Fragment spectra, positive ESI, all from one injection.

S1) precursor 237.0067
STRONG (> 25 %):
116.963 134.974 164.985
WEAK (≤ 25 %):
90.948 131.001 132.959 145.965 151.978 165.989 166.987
Likely inorganic or metal-containing ion. RT = 746 s

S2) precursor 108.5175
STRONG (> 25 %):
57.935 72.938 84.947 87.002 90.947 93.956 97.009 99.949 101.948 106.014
Likely inorganic or metal-containing ion. This scan alone may not settle the call. RT = 734 s

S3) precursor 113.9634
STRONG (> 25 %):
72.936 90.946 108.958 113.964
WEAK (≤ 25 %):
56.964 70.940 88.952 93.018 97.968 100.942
Likely inorganic or metal-containing ion. RT = 743 s

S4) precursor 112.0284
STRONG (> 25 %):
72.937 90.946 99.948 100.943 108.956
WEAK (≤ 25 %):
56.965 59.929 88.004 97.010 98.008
Likely inorganic or metal-containing ion. RT = 738 s

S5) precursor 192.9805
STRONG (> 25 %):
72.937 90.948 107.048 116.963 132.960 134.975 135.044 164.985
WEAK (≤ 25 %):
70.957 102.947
Likely inorganic or metal-containing ion. RT = 743 s

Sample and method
Source given for the study: food metagenome
Acquired on: maXis
Run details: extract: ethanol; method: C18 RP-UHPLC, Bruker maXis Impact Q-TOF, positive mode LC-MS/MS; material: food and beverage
Dataset: Global Foodomics dataset 3500
